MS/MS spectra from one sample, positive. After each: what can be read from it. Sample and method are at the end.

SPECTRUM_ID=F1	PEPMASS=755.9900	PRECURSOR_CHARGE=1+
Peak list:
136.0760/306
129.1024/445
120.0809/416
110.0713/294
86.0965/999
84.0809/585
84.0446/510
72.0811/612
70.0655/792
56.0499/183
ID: Fragments with one fitting formula: 136.0760 C8H10NO+, 129.1024 C6H13N2O+, 120.0809 C8H10N+, 110.0713 C5H8N3+, 86.0965 C5H12N+, 84.0809 C5H10N+, 84.0446 C4H6NO+, 72.0811 C4H10N+, 70.0655 C4H8N+, 56.0499 C3H6N+. Commonly read as 136.0760 (tyrosine immonium), 120.0809 (phenylalanine immonium), 110.0713 (histidine immonium), though other structures fit. Formula: undetermined. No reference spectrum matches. Observed at 285 s.

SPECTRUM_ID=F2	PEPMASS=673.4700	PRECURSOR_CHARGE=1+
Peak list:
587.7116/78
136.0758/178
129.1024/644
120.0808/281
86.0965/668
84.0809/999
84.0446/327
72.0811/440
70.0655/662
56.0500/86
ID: Fragments with one fitting formula: 136.0758 C8H10NO+, 129.1024 C6H13N2O+, 120.0808 C8H10N+, 86.0965 C5H12N+, 84.0809 C5H10N+, 84.0446 C4H6NO+, 72.0811 C4H10N+, 70.0655 C4H8N+, 56.0500 C3H6N+. Commonly read as 136.0758 (tyrosine immonium), 120.0808 (phenylalanine immonium), 86.0965 (leucine or isoleucine immonium), though other structures fit. Tentative formulas, best first: C39H66N2O5P+ 0.11. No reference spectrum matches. Observed at 229 s.

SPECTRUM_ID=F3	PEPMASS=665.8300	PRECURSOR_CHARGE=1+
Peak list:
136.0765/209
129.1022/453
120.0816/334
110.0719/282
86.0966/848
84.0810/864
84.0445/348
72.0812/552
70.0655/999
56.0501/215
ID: Fragments with one fitting formula: 136.0765 C8H10NO+, 129.1022 C6H13N2O+, 120.0816 C8H10N+, 86.0966 C5H12N+, 84.0810 C5H10N+, 84.0445 C4H6NO+, 72.0812 C4H10N+, 70.0655 C4H8N+, 56.0501 C3H6N+. Commonly read as 136.0765 (tyrosine immonium), 120.0816 (phenylalanine immonium), 86.0966 (leucine or isoleucine immonium), though other structures fit. Formula: undetermined. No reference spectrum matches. Observed at 248 s.

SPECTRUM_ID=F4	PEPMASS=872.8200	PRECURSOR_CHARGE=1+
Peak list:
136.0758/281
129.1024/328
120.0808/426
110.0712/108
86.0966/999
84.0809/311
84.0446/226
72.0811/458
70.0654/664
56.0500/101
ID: Fragments with one fitting formula: 136.0758 C8H10NO+, 129.1024 C6H13N2O+, 120.0808 C8H10N+, 110.0712 C5H8N3+, 86.0966 C5H12N+, 84.0809 C5H10N+, 84.0446 C4H6NO+, 72.0811 C4H10N+, 70.0654 C4H8N+, 56.0500 C3H6N+. Commonly read as 136.0758 (tyrosine immonium), 120.0808 (phenylalanine immonium), 86.0966 (leucine or isoleucine immonium), though other structures fit. Formula: undetermined. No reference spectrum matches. Observed at 344 s.

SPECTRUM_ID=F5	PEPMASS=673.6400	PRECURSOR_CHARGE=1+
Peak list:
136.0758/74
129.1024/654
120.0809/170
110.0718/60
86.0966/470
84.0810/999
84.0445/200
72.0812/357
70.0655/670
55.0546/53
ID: Fragments with one fitting formula: 136.0758 C8H10NO+, 129.1024 C6H13N2O+, 120.0809 C8H10N+, 86.0966 C5H12N+, 84.0810 C5H10N+, 84.0445 C4H6NO+, 72.0812 C4H10N+, 70.0655 C4H8N+, 55.0546 C4H7+. Commonly read as 120.0809 (phenylalanine immonium), 86.0966 (leucine or isoleucine immonium), 84.0810 (lysine or pipecolate immonium), though other structures fit. Formula: undetermined. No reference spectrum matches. Observed at 226 s.

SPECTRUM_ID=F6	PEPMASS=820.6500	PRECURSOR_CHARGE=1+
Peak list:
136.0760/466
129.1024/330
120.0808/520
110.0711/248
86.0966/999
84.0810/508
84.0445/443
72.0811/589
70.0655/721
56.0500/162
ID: Fragments with one fitting formula: 136.0760 C8H10NO+, 129.1024 C6H13N2O+, 120.0808 C8H10N+, 110.0711 C5H8N3+, 86.0966 C5H12N+, 84.0810 C5H10N+, 84.0445 C4H6NO+, 72.0811 C4H10N+, 70.0655 C4H8N+, 56.0500 C3H6N+. Commonly read as 136.0760 (tyrosine immonium), 120.0808 (phenylalanine immonium), 110.0711 (histidine immonium), though other structures fit. Formula: undetermined. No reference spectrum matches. Observed at 317 s.

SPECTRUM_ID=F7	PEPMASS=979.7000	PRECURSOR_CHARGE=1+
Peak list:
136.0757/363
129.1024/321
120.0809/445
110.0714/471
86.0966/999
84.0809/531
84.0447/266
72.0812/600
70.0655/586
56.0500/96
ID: Fragments with one fitting formula: 136.0757 C8H10NO+, 129.1024 C6H13N2O+, 120.0809 C8H10N+, 110.0714 C5H8N3+, 86.0966 C5H12N+, 84.0809 C5H10N+, 84.0447 C4H6NO+, 72.0812 C4H10N+, 70.0655 C4H8N+, 56.0500 C3H6N+. Commonly read as 136.0757 (tyrosine immonium), 120.0809 (phenylalanine immonium), 110.0714 (histidine immonium), though other structures fit. Formula: undetermined. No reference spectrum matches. Observed at 337 s.

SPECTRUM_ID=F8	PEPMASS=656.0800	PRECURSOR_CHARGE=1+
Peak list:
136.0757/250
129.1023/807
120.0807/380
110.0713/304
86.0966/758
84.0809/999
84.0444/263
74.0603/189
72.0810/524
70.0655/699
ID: Fragments with one fitting formula: 136.0757 C8H10NO+, 129.1023 C6H13N2O+, 120.0807 C8H10N+, 110.0713 C5H8N3+, 86.0966 C5H12N+, 84.0809 C5H10N+, 84.0444 C4H6NO+, 74.0603 C3H8NO+, 72.0810 C4H10N+, 70.0655 C4H8N+. Commonly read as 136.0757 (tyrosine immonium), 120.0807 (phenylalanine immonium), 110.0713 (histidine immonium), though other structures fit. Formula: undetermined. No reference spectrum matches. Observed at 226 s.

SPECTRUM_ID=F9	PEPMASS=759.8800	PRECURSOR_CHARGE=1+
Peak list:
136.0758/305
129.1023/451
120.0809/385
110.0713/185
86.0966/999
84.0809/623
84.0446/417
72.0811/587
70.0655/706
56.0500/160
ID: Fragments with one fitting formula: 136.0758 C8H10NO+, 129.1023 C6H13N2O+, 120.0809 C8H10N+, 110.0713 C5H8N3+, 86.0966 C5H12N+, 84.0809 C5H10N+, 84.0446 C4H6NO+, 72.0811 C4H10N+, 70.0655 C4H8N+, 56.0500 C3H6N+. Commonly read as 136.0758 (tyrosine immonium), 120.0809 (phenylalanine immonium), 110.0713 (histidine immonium), though other structures fit. Formula: undetermined. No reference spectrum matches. Observed at 280 s.

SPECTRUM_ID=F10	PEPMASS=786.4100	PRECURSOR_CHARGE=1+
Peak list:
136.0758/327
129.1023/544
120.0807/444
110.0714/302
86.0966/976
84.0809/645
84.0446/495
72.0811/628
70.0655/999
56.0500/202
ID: Fragments with one fitting formula: 136.0758 C8H10NO+, 129.1023 C6H13N2O+, 120.0807 C8H10N+, 110.0714 C5H8N3+, 86.0966 C5H12N+, 84.0809 C5H10N+, 84.0446 C4H6NO+, 72.0811 C4H10N+, 70.0655 C4H8N+, 56.0500 C3H6N+. Commonly read as 136.0758 (tyrosine immonium), 120.0807 (phenylalanine immonium), 110.0714 (histidine immonium), though other structures fit. Formula: undetermined. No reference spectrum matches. Observed at 270 s.

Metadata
Organism or sample type: Mus musculus
Instrument: Q Exactive
Preparation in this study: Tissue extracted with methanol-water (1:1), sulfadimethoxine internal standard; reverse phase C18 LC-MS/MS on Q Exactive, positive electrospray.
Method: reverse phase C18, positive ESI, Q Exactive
Extract: methanol-water (1:1)
Material: ileum
Dataset: ABX 3D Mouse Plates 1-16
